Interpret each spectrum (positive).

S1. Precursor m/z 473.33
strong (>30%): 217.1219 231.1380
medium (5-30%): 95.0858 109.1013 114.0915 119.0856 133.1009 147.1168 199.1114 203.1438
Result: Fragments with one fitting formula: 147.1168 C11H15+, 119.0856 C9H11+, 109.1013 C8H13+, 95.0858 C7H11+. RT 3.5 min.

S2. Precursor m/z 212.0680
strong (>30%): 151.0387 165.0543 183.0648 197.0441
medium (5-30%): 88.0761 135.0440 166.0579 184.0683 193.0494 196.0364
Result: Fragments with one fitting formula: 88.0761 C4H10NO+. RT 3.3 min.

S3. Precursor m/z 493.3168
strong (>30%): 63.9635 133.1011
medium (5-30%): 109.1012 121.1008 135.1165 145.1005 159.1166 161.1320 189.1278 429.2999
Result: Fragments with one fitting formula: 161.1320 C12H17+, 159.1166 C12H15+, 109.1012 C8H13+. RT 3.7 min.

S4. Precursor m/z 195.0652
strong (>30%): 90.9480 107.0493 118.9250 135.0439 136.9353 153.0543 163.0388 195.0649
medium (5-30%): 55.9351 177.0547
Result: Unassigned. RT 2.8 min.

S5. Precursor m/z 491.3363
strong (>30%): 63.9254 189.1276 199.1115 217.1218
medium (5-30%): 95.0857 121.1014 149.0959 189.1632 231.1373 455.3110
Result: Fragments with one fitting formula: 95.0857 C7H11+. RT 3.7 min.

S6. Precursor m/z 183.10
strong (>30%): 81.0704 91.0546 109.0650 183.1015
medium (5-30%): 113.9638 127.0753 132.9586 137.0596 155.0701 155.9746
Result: Fragments with one fitting formula: 109.0650 C7H9O+, 91.0546 C7H7+. Possible markers: 91.0546 (benzyl or tropylium). RT 2.7 min.

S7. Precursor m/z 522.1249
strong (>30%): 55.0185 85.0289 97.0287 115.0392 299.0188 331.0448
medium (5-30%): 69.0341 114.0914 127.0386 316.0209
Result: Fragments with one fitting formula: 115.0392 C5H7O3+, 97.0287 C5H5O2+, 85.0289 C4H5O2+, 69.0341 C4H5O+, 55.0185 C3H3O+. RT 2.9 min.

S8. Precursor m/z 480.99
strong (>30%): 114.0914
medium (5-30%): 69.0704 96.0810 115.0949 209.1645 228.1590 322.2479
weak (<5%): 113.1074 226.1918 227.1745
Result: Fragments with one fitting formula: 96.0810 C6H10N+, 69.0704 C5H9+. RT 3.0 min.

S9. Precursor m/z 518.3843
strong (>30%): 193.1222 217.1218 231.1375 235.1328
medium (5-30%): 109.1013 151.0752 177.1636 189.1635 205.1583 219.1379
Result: Fragments with one fitting formula: 109.1013 C8H13+. RT 3.9 min.

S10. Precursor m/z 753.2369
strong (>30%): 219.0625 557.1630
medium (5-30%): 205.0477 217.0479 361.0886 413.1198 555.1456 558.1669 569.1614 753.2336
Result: Unassigned. RT 2.9 min.

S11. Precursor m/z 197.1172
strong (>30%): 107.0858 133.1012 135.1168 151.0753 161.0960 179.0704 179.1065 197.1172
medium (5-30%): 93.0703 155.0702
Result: Fragments with one fitting formula: 107.0858 C8H11+, 93.0703 C7H9+. RT 2.3 min.

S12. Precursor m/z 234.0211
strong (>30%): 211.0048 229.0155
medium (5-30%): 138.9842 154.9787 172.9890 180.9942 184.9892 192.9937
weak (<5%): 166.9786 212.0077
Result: Probably not a sample metabolite as such: iron adduct ion, FeC10H12NO2+. (p = 0.75). RT 2.9 min.

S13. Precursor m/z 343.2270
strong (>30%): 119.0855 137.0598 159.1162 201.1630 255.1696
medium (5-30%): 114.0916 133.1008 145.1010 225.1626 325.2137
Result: Fragments with one fitting formula: 145.1010 C11H13+, 119.0855 C9H11+, 114.0916 C6H12NO+. RT 3.2 min.

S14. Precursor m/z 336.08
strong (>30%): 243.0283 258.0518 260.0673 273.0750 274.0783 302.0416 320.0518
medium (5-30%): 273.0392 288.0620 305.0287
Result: C16H15O8+; most likely C16H14O8 as [M+H]+. No structure assigned. What was isolated is the M+1 isotope of that ion. (p = 0.85). RT 3.1 min.

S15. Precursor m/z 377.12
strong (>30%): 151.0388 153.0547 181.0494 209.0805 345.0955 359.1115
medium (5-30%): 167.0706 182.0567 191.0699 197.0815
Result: Not annotated. RT 3.6 min.

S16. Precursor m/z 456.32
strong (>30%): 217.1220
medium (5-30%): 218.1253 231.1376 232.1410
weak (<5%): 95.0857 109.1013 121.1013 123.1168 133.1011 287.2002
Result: Tentative composition C29H43O4+. What was isolated is the M+1 isotope of that ion. (p = 0.83). RT 3.7 min.

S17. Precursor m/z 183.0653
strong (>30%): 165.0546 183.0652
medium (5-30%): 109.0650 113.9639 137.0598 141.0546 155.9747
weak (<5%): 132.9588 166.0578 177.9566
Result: Fragments with one fitting formula: 109.0650 C7H9O+. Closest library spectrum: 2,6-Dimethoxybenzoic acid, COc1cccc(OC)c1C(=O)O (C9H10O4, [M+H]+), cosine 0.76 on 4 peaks; too weak to name it. RT 2.7 min.

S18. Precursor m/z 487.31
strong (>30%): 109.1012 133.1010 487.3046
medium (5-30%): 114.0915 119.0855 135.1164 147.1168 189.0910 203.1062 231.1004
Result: Fragments with one fitting formula: 147.1168 C11H15+, 119.0855 C9H11+, 109.1012 C8H13+. RT 3.5 min.

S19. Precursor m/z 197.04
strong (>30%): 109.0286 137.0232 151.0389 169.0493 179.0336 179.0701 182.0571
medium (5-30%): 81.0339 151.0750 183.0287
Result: Fragments with one fitting formula: 109.0286 C6H5O2+, 81.0339 C5H5O+. RT 2.8 min.

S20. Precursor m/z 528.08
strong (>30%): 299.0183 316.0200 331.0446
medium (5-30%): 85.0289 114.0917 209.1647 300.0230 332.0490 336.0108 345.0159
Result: Fragments with one fitting formula: 114.0917 C6H12NO+, 85.0289 C4H5O2+. RT 2.9 min.

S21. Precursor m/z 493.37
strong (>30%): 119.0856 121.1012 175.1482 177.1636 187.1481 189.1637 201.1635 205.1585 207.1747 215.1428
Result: Fragments with one fitting formula: 119.0856 C9H11+. RT 3.9 min.

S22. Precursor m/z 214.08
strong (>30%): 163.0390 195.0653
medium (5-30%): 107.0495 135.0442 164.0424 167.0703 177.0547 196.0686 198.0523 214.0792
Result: C10H13O5+; most likely C10H12O5 as [M+H]+. No structure assigned. What was isolated is the M+1 isotope of that ion. (p = 0.92). RT 2.7 min.

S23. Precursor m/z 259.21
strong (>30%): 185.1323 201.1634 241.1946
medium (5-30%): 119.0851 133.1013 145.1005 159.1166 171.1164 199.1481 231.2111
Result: Not annotated. RT 2.8 min.

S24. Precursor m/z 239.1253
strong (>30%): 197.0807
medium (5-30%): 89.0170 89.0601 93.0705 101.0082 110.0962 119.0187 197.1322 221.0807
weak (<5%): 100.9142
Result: Fragments with one fitting formula: 110.0962 C7H12N+, 89.0601 C4H9O2+. RT 3.7 min.

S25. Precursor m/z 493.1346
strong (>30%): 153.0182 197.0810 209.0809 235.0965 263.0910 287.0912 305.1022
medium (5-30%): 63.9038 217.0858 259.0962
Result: Unknown. RT 2.2 min.

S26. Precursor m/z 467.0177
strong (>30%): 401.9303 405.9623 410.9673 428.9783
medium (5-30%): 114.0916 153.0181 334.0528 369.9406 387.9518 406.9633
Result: Reads as inorganic or metal-containing ion. (p = 0.65). RT 2.4 min.

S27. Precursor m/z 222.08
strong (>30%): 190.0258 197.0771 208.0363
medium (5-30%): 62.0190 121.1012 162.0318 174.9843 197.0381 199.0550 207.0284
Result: No annotation. RT 2.9 min.

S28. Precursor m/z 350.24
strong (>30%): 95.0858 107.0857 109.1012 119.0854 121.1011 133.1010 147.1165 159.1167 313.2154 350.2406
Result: Tentative composition C21H33O4+. What was isolated is the M+1 isotope of that ion. (p = 0.77). RT 3.4 min.

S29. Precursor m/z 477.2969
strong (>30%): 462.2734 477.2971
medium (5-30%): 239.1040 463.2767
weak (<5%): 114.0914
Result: Unassigned. RT 3.7 min.

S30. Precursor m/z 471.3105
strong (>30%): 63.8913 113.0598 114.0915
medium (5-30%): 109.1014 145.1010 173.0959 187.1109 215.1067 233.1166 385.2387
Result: Fragments with one fitting formula: 145.1010 C11H13+, 109.1014 C8H13+. RT 3.5 min.

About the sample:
Species: Euphorbiaceae
Acquired on: Q-Exactive Plus
Preparation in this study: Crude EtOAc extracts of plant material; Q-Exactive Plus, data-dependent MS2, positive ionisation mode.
Extract: ethyl acetate
Method: Q-Exactive Plus, ddMS2, positive mode
Setting: New Caledonia
Material: plant crude extract
Title: New Caledonian Euphorbiaceae part1
MassIVE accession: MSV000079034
